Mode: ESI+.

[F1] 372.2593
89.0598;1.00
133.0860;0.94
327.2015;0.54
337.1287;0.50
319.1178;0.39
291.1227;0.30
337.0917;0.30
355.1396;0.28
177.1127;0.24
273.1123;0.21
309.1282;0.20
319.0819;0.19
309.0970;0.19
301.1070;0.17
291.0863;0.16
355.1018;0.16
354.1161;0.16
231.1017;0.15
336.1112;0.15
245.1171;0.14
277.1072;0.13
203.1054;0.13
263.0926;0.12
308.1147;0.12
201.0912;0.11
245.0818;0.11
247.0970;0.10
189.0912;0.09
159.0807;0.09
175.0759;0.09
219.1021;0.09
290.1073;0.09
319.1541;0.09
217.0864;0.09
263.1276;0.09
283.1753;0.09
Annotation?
Precursor loses C2H7N to 327.2015. Ion formula probably C16H38NO8+. This scan alone may not settle the call. Much of the strong signal is not assigned to this ion. Elutes at 3.3 min.

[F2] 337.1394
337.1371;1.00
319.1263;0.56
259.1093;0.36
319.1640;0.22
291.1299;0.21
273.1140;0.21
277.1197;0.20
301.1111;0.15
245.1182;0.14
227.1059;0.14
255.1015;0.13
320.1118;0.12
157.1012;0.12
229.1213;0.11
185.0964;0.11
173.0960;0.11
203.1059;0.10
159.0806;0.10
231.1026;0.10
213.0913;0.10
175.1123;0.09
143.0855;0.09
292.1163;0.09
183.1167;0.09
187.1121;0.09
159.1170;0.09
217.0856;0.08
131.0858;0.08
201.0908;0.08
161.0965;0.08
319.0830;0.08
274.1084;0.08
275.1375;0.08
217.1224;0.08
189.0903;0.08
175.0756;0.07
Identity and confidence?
Fragments with one fitting formula: 159.1170 C12H15+, 157.1012 C12H13+, 143.0855 C11H11+. No formula scored well. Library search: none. Elutes at 3.3 min.

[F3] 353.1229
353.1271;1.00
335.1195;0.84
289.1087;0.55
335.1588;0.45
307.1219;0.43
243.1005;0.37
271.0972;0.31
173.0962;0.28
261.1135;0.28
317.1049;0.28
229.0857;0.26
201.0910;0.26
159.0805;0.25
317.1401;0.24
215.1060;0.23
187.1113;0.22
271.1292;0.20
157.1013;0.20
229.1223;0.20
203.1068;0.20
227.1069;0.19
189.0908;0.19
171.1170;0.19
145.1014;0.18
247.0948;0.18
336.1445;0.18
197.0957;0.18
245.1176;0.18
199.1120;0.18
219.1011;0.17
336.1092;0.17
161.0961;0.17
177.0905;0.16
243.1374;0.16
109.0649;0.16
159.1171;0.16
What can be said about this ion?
Precursor loses C6H8O6 to 177.0905. Fragments with one fitting formula: 157.1013 C12H13+, 145.1014 C11H13+, 109.0649 C7H9O+. No formula scored well. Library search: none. Elutes at 3.4 min.

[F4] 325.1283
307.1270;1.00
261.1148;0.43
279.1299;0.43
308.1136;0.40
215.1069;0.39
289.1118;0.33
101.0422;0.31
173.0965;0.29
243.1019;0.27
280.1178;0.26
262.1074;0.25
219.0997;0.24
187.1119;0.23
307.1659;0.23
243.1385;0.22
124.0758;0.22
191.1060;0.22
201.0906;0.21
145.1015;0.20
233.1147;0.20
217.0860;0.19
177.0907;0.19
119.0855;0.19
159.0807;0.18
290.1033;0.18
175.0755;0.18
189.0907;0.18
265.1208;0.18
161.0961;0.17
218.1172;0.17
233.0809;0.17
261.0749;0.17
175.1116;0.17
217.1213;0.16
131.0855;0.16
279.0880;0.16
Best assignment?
Likely formula C16H20O7 ([M+H]+, ion C16H21O7+). Elutes at 3.4 min.

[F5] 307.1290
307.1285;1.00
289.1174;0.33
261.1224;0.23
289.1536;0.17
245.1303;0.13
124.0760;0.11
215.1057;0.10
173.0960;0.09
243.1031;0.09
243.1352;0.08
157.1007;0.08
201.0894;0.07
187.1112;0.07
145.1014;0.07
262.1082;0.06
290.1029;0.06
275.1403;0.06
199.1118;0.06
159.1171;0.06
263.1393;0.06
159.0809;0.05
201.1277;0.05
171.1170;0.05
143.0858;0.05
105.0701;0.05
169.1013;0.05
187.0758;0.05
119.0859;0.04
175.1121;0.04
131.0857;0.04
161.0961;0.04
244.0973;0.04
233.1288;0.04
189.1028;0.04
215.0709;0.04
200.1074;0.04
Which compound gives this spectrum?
Precursor loses NH3 to 290.1029, CO2 to 263.1393, CH3NO to 262.1082, C2H2O3 to 233.1288. Ion formula probably C15H19N2O5+. Estimated probability 0.86. Elutes at 3.4 min.
Candidates for C15H18N2O5 [M+H]+, with the chance of each: COc1ccc(CCN2C(=O)NC(CCC(=O)O)C2=O)cc1 (0.17); not listed (0.83)

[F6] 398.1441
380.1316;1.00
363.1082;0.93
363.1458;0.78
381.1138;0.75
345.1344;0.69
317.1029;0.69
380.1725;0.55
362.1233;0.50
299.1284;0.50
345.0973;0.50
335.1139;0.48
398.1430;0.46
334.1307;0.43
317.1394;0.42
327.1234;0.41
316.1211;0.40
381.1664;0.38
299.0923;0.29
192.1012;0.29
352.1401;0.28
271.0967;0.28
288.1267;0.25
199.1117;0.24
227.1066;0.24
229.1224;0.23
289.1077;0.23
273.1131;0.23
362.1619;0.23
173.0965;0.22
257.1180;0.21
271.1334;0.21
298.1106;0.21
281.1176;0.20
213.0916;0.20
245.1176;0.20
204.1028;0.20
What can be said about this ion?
Precursor loses H2O + NH3 to 363.1082, 2 H2O to 362.1233. The ion is C18H24NO9+. Elutes at 3.5 min.

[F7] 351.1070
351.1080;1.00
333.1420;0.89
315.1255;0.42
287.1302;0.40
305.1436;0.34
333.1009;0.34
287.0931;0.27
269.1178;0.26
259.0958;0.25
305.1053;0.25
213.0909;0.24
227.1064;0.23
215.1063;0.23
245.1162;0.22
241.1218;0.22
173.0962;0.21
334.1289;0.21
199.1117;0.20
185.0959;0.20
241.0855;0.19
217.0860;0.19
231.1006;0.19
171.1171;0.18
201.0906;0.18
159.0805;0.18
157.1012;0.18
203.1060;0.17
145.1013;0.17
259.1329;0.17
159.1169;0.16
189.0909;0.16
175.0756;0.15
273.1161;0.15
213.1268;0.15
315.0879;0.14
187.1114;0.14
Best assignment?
Precursor loses C6H8O6 to 175.0756. Ion formula probably C17H19O8+. This ion alone may not settle the call. Estimated probability 0.84. Elutes at 3.5 min.

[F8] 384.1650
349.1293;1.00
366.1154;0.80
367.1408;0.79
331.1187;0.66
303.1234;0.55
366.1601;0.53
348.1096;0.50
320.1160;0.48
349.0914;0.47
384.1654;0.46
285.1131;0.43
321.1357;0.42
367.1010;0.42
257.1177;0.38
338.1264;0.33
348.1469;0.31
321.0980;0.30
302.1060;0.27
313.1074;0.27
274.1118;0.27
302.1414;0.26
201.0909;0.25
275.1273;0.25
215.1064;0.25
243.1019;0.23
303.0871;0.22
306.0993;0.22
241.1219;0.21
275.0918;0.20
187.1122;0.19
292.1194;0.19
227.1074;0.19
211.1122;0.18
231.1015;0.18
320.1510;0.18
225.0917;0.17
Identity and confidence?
Likely formula C18H22O8 ([M+NH4]+, ion C18H26NO8+). This scan alone may not settle the call. Estimated probability 0.79. Elutes at 3.5 min.

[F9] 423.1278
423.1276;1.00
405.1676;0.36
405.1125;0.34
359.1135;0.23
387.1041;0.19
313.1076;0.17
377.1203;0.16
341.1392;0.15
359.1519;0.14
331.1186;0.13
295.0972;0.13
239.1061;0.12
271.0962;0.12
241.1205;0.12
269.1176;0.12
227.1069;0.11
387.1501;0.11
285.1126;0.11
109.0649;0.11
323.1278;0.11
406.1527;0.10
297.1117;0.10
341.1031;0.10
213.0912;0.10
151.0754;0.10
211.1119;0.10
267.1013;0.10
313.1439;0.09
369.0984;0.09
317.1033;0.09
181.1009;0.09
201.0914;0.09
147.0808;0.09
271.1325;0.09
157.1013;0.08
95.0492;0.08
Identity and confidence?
Reads as metal adduct ion. Estimated probability 0.65. Elutes at 3.5 min.

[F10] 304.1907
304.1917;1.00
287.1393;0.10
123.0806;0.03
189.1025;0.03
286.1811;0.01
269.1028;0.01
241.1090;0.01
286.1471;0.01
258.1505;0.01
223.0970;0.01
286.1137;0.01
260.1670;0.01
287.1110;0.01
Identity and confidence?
Precursor loses H2O to 286.1811. Ion formula probably C18H26NO3+. This ion alone may not settle the call. Elutes at 3.5 min.

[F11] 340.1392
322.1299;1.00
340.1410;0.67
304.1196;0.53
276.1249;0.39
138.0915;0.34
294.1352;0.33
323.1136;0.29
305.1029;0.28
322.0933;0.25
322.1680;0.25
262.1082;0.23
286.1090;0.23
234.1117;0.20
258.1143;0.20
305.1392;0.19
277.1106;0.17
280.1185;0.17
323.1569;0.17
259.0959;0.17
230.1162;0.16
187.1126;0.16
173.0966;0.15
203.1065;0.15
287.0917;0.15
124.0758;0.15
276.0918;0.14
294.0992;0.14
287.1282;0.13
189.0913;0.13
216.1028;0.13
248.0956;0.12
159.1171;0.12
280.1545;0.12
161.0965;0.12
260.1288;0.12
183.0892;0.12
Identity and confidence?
Precursor loses NH3 to 323.1136, H2O to 322.1299, H2O + NH3 to 305.1029, C2H4O2 to 280.1185. Fragment formulas: 323.1136 C16H19O7+, 305.1029 C16H17O6+, 138.0915 C8H12NO+. The ion is C16H22NO7+. Elutes at 3.6 min.

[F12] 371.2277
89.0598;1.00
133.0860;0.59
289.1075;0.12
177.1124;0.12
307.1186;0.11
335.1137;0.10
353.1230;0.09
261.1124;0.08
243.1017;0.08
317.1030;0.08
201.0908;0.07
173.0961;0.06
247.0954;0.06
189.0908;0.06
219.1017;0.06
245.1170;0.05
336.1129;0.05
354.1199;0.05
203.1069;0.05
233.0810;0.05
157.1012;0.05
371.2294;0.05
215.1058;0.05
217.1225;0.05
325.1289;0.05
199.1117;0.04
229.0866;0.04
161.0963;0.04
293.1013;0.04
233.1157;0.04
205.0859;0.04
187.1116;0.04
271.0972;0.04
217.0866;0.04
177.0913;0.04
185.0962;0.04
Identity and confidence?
Fragments: 177.1124 C8H17O4+, 133.0860 C6H13O3+, 89.0598 C4H9O2+. [M+H]+ of C16H34O9; best candidate, uncertain: Octaethylene glycol, OCCOCCOCCOCCOCCOCCOCCOCCO. Estimated probability 0.62. Elutes at 3.6 min.
Candidates for C16H34O9 [M+H]+, with the chance of each: Octaethylene glycol, OCCOCCOCCOCCOCCOCCOCCOCCO (0.62); not listed (0.38)

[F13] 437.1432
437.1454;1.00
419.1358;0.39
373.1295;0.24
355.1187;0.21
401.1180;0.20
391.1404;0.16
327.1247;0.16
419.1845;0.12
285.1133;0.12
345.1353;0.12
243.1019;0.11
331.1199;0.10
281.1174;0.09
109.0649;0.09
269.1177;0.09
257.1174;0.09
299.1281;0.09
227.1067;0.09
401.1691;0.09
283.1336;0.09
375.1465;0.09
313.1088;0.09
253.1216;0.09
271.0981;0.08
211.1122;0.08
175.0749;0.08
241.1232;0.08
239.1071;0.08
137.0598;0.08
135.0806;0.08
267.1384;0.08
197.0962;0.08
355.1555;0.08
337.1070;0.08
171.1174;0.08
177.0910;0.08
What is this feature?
Ion formula probably C21H25O10+. This scan alone may not settle the call. Estimated probability 0.75. Elutes at 3.7 min.

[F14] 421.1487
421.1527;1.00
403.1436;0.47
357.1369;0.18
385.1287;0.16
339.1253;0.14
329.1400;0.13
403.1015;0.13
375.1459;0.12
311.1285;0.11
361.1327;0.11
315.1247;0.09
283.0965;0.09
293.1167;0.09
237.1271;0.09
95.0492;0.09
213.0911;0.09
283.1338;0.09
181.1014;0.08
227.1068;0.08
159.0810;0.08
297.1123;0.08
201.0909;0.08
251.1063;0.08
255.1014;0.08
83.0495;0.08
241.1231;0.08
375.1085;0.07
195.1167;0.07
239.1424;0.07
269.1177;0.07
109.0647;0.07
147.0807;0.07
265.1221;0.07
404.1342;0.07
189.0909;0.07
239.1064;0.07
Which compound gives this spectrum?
Precursor loses 2 H2O to 385.1287. Fragments with one fitting formula: 109.0647 C7H9O+, 95.0492 C6H7O+, 83.0495 C5H7O+. No formula scored well. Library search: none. Elutes at 3.7 min.

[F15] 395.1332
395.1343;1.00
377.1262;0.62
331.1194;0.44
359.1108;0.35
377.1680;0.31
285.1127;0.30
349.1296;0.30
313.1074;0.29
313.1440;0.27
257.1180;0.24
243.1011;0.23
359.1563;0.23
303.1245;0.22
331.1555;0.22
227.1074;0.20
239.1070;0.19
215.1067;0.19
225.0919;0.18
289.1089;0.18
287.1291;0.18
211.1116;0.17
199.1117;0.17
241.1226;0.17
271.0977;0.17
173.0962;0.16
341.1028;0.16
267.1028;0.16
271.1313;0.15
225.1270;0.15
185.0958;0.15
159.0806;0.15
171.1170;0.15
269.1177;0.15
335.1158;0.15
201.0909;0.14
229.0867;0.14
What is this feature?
Precursor loses 3 H2O to 341.1028. Fragment formulas: 313.1074 C18H17O5+, 285.1127 C17H17O4+, 257.1180 C16H17O3+. Likely formula C19H22O9 ([M+H]+, ion C19H23O9+). Estimated probability 0.88. Elutes at 3.7 min.

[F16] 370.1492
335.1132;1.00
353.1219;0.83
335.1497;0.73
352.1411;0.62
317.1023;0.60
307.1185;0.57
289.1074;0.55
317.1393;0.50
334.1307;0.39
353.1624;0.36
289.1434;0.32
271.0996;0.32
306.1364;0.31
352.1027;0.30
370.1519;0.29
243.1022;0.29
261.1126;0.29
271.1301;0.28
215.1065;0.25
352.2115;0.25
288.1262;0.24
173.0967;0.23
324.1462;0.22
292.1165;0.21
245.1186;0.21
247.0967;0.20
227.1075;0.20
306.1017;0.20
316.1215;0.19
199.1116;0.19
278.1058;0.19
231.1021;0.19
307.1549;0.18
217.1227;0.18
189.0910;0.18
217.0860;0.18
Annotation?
Precursor loses NH3 to 353.1219, H2O + NH3 to 335.1132. Fragments: 335.1132 C17H19O7+, 317.1023 C17H17O6+, 307.1185 C16H19O6+. Likely formula C17H20O8 ([M+NH4]+, ion C17H24NO8+). Elutes at 3.8 min.

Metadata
Source given for the study: environmental samples
Mass spectrometer: Q Exactive
Preparation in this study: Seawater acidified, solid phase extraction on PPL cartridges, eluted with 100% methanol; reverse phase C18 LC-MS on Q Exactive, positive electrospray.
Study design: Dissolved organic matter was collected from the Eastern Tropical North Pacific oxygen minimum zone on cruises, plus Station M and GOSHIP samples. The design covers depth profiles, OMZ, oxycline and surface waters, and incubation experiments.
Extract: solid phase extraction (PPL), methanol
Material: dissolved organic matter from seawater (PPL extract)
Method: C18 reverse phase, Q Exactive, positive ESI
Project: Lab ETNP 2017 and 2018
